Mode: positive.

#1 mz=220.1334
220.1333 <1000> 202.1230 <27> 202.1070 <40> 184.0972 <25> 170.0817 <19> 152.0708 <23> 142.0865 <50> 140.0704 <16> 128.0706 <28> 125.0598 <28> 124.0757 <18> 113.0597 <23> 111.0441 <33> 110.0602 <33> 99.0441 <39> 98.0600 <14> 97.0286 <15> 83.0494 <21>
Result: Ion C13H18NO2+, likely [M+H]+ of C13H17NO2; structure open. It comes off at 0.9 min.
Annotated peaks: 83.0494 = C5H7O+; 97.0286 = C5H5O2+; 98.0600 = C5H8NO+; 99.0441 = C5H7O2+; 110.0602 = C6H8NO+; 111.0441 = C6H7O2+; 113.0597 = C6H9O2+; 124.0757 = C7H10NO+; 125.0598 = C7H9O2+; 128.0706 = C6H10NO2+; 140.0704 = C7H10NO2+; 142.0865 = C7H12NO2+; 152.0708 = C8H10NO2+; 202.1230 = C13H16NO+; 220.1333 = C13H18NO2+ (precursor)

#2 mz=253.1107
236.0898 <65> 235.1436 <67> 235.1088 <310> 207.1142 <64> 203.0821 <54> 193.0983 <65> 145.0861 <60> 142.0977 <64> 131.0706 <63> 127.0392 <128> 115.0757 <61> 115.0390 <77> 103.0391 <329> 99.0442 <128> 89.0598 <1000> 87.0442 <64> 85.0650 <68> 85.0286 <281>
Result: By mass alone: 145.0861 C7H13O3+, 142.0977 C6H12N3O+, 131.0706 C6H11O3+, 115.0757 C6H11O2+, 103.0391 C4H7O3+, 89.0598 C4H9O2+, 87.0442 C4H7O2+, 85.0650 C5H9O+. Often a marker: 89.0598 (polyethylene glycol unit); isomers are possible. It comes off at 0.9 min.

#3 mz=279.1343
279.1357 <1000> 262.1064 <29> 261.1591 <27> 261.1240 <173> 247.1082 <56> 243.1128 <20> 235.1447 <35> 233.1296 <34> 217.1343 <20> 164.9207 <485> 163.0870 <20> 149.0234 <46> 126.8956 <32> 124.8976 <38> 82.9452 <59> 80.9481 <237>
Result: Best ion formula, uncertain: C14H19N2O4+. A better scan would help confirm this. It comes off at 0.7 min.

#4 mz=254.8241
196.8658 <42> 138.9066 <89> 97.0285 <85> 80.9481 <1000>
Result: Likely salt cluster ion: Cl4Na5+. It comes off at 0.8 min.

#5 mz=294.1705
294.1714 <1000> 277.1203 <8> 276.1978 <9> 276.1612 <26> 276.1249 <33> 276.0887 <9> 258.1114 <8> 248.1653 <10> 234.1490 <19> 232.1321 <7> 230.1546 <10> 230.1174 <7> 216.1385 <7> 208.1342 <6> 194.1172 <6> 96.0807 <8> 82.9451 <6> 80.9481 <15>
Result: Ion formula C16H24NO4+; adduct and structure open. A better scan would help confirm this. It comes off at 0.7 min.

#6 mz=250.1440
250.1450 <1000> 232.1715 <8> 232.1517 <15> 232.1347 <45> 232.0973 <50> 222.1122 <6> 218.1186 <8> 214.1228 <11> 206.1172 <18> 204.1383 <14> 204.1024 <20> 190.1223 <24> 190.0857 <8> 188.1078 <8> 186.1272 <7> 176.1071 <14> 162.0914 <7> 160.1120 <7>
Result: Ion formula C14H20NO3+; adduct and structure open. It comes off at 0.7 min.
Annotated peaks: 160.1120 = C11H14N+; 162.0914 = C10H12NO+; 176.1071 = C11H14NO+; 186.1272 = C13H16N+; 188.1078 = C12H14NO+; 190.0857 = C11H12NO2+; 190.1223 = C12H16NO+; 204.1024 = C12H14NO2+; 204.1383 = C13H18NO+; 206.1172 = C12H16NO2+; 214.1228 = C14H16NO+; 218.1186 = C13H16NO2+; 222.1122 = C12H16NO3+; 250.1450 = C14H20NO3+ (precursor)

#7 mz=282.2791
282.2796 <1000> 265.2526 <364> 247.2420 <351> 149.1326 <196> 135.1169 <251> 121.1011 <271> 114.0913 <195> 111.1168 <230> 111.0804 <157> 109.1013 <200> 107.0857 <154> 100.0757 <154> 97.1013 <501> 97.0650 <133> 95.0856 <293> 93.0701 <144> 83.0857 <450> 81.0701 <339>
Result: Tentatively the lipid FA 18:1 amide (C18H35NO, [M+H]+). It comes off at 0.2 min.
Annotated peaks: 81.0701 = C6H9+; 83.0857 = C6H11+; 93.0701 = C7H9+; 95.0856 = C7H11+; 97.0650 = C6H9O+; 97.1013 = C7H13+; 100.0757 = C5H10NO+; 107.0857 = C8H11+; 109.1013 = C8H13+; 111.0804 = C7H11O+; 111.1168 = C8H15+; 114.0913 = C6H12NO+; 121.1011 = C9H13+; 135.1169 = C10H15+; 149.1326 = C11H17+; 247.2420 = C18H31+; 265.2526 = C18H33O+; 282.2796 = C18H36NO+ (precursor)

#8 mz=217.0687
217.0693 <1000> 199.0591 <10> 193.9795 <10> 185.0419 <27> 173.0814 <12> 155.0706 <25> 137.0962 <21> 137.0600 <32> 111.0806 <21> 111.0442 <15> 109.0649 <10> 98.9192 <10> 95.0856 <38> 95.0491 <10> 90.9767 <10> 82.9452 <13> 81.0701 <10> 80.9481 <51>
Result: Best ion formula, uncertain: C7H14NaO6+. A better scan would help confirm this. It comes off at 0.8 min.

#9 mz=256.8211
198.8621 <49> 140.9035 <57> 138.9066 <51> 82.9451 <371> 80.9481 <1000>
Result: Reads as inorganic or metal-containing ion. It comes off at 0.8 min.

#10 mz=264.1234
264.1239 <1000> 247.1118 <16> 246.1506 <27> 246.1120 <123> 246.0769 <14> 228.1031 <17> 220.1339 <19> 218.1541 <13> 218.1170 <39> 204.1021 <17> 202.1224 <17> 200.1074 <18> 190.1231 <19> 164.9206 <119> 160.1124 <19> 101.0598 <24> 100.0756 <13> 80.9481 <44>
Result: Best ion formula, uncertain: C14H18NO4+. It comes off at 0.8 min.
Annotated peaks: 100.0756 = C5H10NO+; 101.0598 = C5H9O2+; 160.1124 = C11H14N+; 190.1231 = C12H16NO+; 200.1074 = C13H14NO+; 202.1224 = C13H16NO+; 204.1021 = C12H14NO2+; 218.1170 = C13H16NO2+; 220.1339 = C13H18NO2+; 228.1031 = C14H14NO2+; 246.1120 = C14H16NO3+; 264.1239 = C14H18NO4+ (precursor)

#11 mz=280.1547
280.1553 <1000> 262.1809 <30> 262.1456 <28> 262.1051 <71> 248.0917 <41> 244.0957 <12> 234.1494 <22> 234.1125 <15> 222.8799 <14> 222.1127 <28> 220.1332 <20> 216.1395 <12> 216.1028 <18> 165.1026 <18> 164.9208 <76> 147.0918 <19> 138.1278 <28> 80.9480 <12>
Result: Ion formula C15H22NO4+; adduct and structure open. A better scan would help confirm this. It comes off at 0.7 min.

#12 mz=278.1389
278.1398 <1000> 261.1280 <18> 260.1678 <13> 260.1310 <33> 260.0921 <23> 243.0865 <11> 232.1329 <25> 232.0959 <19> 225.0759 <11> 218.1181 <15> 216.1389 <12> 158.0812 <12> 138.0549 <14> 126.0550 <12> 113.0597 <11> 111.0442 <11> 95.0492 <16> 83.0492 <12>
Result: Best ion formula, uncertain: C15H20NO4+. It comes off at 1.0 min.
Annotated peaks: 83.0492 = C5H7O+; 95.0492 = C6H7O+; 111.0442 = C6H7O2+; 113.0597 = C6H9O2+; 126.0550 = C6H8NO2+; 138.0549 = C7H8NO2+; 158.0812 = C7H12NO3+; 216.1389 = C14H18NO+; 218.1181 = C13H16NO2+; 232.1329 = C14H18NO2+; 278.1398 = C15H20NO4+ (precursor)

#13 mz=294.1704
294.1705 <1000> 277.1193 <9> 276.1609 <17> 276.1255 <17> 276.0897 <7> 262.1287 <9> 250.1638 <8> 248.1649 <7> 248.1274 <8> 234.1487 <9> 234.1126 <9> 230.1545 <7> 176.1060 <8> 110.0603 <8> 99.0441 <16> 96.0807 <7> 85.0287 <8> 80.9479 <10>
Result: Ion formula C16H24NO4+; adduct and structure open. A better scan would help confirm this. It comes off at 0.8 min.
Annotated peaks: 85.0287 = C4H5O2+; 96.0807 = C6H10N+; 99.0441 = C5H7O2+; 110.0603 = C6H8NO+; 230.1545 = C15H20NO+; 234.1126 = C13H16NO3+; 234.1487 = C14H20NO2+; 248.1274 = C14H18NO3+; 248.1649 = C15H22NO2+; 294.1705 = C16H24NO4+ (precursor)

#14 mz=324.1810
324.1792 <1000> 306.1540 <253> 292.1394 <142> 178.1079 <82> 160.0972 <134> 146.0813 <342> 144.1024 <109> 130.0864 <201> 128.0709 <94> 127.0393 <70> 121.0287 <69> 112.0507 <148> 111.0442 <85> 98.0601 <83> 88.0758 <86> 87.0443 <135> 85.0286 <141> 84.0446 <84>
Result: Best ion formula, uncertain: C17H26NO5+. A better scan would help confirm this. It comes off at 0.9 min.
Annotated peaks: 85.0286 = C4H5O2+; 87.0443 = C4H7O2+; 111.0442 = C6H7O2+; 121.0287 = C7H5O2+; 127.0393 = C6H7O3+; 160.0972 = C7H14NO3+; 178.1079 = C7H16NO4+; 324.1792 = C17H26NO5+ (precursor)

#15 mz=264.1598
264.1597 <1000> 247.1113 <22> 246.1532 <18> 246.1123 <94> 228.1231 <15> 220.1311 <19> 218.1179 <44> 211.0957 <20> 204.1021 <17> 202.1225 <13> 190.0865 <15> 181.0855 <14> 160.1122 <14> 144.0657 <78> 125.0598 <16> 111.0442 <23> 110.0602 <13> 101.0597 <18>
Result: Best ion formula, uncertain: C15H22NO3+. It comes off at 0.9 min.
Annotated peaks: 101.0597 = C5H9O2+; 110.0602 = C6H8NO+; 111.0442 = C6H7O2+; 125.0598 = C7H9O2+; 144.0657 = C6H10NO3+; 160.1122 = C11H14N+; 181.0855 = C10H13O3+; 190.0865 = C11H12NO2+; 202.1225 = C13H16NO+; 204.1021 = C12H14NO2+; 218.1179 = C13H16NO2+; 264.1597 = C15H22NO3+ (precursor)

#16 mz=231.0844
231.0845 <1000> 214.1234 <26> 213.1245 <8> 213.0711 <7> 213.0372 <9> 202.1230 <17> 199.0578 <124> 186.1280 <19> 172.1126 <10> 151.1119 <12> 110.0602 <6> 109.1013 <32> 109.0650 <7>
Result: Best ion formula, uncertain: C8H16NaO6+. A better scan would help confirm this. It comes off at 0.7 min.
Annotated peaks: 109.0650 = C7H9O+; 199.0578 = C7H12NaO5+; 231.0845 = C8H16NaO6+ (precursor)

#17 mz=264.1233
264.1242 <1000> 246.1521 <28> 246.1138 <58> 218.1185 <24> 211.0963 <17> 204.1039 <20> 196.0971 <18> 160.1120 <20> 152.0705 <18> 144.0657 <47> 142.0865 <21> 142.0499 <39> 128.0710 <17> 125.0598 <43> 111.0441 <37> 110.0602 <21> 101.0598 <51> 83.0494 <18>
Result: Ion formula C14H18NO4+; adduct and structure open. It comes off at 0.9 min.
Annotated peaks: 83.0494 = C5H7O+; 101.0598 = C5H9O2+; 110.0602 = C6H8NO+; 111.0441 = C6H7O2+; 125.0598 = C7H9O2+; 128.0710 = C6H10NO2+; 142.0499 = C6H8NO3+; 142.0865 = C7H12NO2+; 144.0657 = C6H10NO3+; 152.0705 = C8H10NO2+; 160.1120 = C11H14N+; 196.0971 = C10H14NO3+; 211.0963 = C11H15O4+; 218.1185 = C13H16NO2+; 264.1242 = C14H18NO4+ (precursor)

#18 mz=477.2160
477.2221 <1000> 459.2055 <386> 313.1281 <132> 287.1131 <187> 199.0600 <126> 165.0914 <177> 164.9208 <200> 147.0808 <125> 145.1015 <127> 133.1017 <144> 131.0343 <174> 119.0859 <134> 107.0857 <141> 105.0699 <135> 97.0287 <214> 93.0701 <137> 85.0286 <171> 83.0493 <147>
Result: Mass differences fit H2O to 459.2055. By mass alone: 165.0914 C10H13O2+, 145.1015 C11H13+, 133.1017 C10H13+, 131.0343 C5H7O4+, 119.0859 C9H11+, 107.0857 C8H11+, 105.0699 C8H9+, 97.0287 C5H5O2+, 93.0701 C7H9+, 85.0286 C4H5O2+, 83.0493 C5H7O+. It comes off at 0.8 min.

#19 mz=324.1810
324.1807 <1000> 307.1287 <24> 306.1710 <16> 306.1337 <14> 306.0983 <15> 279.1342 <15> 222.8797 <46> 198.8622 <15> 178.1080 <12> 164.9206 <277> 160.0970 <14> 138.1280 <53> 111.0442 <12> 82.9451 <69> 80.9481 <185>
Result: Best ion formula, uncertain: C17H26NO5+. A better scan would help confirm this. It comes off at 0.8 min.

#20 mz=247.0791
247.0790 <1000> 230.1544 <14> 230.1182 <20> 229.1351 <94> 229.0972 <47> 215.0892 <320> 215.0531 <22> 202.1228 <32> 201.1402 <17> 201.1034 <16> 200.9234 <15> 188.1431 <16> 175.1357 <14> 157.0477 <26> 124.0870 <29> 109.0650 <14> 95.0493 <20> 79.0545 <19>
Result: Best ion formula, uncertain: C8H16NaO7+. It comes off at 0.7 min.

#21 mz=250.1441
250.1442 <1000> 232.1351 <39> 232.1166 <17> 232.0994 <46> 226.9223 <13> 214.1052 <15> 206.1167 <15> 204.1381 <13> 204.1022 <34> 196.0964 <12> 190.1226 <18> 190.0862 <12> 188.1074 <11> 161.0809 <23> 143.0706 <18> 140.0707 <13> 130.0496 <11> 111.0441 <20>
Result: Ion formula C14H20NO3+; adduct and structure open. It comes off at 0.8 min.
Annotated peaks: 111.0441 = C6H7O2+; 130.0496 = C5H8NO3+; 140.0707 = C7H10NO2+; 143.0706 = C7H11O3+; 188.1074 = C12H14NO+; 190.0862 = C11H12NO2+; 190.1226 = C12H16NO+; 196.0964 = C10H14NO3+; 204.1022 = C12H14NO2+; 204.1381 = C13H18NO+; 250.1442 = C14H20NO3+ (precursor)

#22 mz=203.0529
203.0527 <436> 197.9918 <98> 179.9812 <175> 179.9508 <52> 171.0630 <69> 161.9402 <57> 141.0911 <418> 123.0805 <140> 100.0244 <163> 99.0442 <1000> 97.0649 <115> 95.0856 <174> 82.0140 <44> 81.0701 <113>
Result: Best ion formula, uncertain: C6H12NaO6+. It comes off at 0.7 min.
Annotated peaks: 99.0442 = C5H7O2+; 203.0527 = C6H12NaO6+ (precursor)

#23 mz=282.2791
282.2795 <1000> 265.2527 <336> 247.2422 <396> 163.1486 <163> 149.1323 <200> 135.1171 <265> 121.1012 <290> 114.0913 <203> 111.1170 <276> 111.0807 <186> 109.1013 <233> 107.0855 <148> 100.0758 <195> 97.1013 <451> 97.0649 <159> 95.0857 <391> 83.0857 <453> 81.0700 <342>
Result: Tentatively the lipid FA 18:1 amide (C18H35NO, [M+H]+). It comes off at 0.4 min.
Annotated peaks: 81.0700 = C6H9+; 83.0857 = C6H11+; 95.0857 = C7H11+; 97.0649 = C6H9O+; 97.1013 = C7H13+; 100.0758 = C5H10NO+; 107.0855 = C8H11+; 109.1013 = C8H13+; 111.0807 = C7H11O+; 111.1170 = C8H15+; 114.0913 = C6H12NO+; 121.1012 = C9H13+; 135.1171 = C10H15+; 149.1323 = C11H17+; 247.2422 = C18H31+; 265.2527 = C18H33O+; 282.2795 = C18H36NO+ (precursor)

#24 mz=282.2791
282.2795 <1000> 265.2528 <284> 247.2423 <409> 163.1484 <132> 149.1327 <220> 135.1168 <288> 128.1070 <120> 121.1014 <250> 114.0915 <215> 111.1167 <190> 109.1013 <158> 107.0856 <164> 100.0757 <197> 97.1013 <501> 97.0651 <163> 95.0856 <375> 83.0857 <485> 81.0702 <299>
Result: Tentatively the lipid FA 18:1 amide (C18H35NO, [M+H]+). It comes off at 0.0 min.
Annotated peaks: 81.0702 = C6H9+; 83.0857 = C6H11+; 95.0856 = C7H11+; 97.0651 = C6H9O+; 97.1013 = C7H13+; 100.0757 = C5H10NO+; 107.0856 = C8H11+; 109.1013 = C8H13+; 111.1167 = C8H15+; 114.0915 = C6H12NO+; 121.1014 = C9H13+; 128.1070 = C7H14NO+; 135.1168 = C10H15+; 149.1327 = C11H17+; 247.2423 = C18H31+; 265.2528 = C18H33O+; 282.2795 = C18H36NO+ (precursor)

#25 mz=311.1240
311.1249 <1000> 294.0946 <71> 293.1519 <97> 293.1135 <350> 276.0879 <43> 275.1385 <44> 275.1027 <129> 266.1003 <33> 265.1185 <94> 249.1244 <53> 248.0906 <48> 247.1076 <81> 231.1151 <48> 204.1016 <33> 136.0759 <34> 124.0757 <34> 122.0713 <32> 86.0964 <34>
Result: Ion C14H19N2O6+, likely [M+H]+ of C14H18N2O6; structure open. It comes off at 1.0 min.
Annotated peaks: 86.0964 = C5H12N+; 124.0757 = C7H10NO+; 136.0759 = C8H10NO+; 204.1016 = C12H14NO2+; 247.1076 = C13H15N2O3+; 249.1244 = C13H17N2O3+; 265.1185 = C13H17N2O4+; 275.1027 = C14H15N2O4+; 276.0879 = C14H14NO5+; 293.1135 = C14H17N2O5+; 311.1249 = C14H19N2O6+ (precursor)

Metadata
Source given for the study: environmental samples
Acquired on: Q Exactive
Study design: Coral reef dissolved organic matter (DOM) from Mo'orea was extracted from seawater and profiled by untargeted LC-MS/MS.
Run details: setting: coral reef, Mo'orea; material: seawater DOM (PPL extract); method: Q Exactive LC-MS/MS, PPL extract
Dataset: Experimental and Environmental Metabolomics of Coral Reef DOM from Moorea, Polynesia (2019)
